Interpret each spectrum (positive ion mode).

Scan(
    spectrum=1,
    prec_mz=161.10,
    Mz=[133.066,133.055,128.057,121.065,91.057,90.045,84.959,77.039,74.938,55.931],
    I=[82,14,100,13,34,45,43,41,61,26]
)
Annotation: Likely inorganic or metal-containing ion. This scan alone may not settle the call. Estimated probability 0.78. Eluted at 5.2 min.

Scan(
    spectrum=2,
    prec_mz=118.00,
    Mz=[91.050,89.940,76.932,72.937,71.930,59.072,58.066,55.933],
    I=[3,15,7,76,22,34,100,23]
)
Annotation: Likely inorganic or metal-containing ion. Estimated probability 0.80. Eluted at 5.2 min.

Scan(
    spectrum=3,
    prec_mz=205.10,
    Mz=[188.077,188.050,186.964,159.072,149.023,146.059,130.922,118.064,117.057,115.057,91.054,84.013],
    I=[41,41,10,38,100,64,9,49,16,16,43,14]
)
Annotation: Small ions: 91.054 C7H7+. Often a marker: 91.054 (benzyl or tropylium); isomers are possible. Eluted at 5.3 min.

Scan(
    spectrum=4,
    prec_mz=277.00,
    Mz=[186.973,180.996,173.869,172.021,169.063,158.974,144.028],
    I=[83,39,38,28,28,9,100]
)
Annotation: Likely inorganic or metal-containing ion. This scan alone may not settle the call. Estimated probability 0.78. Eluted at 5.3 min.

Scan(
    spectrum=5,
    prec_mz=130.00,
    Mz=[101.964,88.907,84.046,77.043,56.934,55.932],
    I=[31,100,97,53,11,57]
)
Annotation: Likely inorganic or metal-containing ion. Estimated probability 0.80. Eluted at 5.3 min.

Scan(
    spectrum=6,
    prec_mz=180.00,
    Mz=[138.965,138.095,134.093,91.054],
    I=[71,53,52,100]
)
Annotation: Likely inorganic or metal-containing ion. This scan alone may not settle the call. Estimated probability 0.78. Eluted at 5.3 min.

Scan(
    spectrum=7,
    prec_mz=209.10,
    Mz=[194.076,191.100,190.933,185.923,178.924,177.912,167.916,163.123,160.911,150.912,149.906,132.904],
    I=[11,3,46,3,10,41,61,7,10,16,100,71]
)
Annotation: Likely inorganic or metal-containing ion. Estimated probability 0.80. Eluted at 5.3 min.

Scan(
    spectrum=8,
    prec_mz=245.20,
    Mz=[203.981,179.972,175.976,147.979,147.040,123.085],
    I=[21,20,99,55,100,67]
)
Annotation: Likely inorganic or metal-containing ion. This scan alone may not settle the call. Estimated probability 0.78. Eluted at 5.3 min.

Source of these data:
Source: Mus musculus
MS platform: ABI Sciex 5600 TripleTOF
Genotype: Ahr heterozygous (Ahr+/-)
Material: serum
Treatment: none (chow diet)
Sample: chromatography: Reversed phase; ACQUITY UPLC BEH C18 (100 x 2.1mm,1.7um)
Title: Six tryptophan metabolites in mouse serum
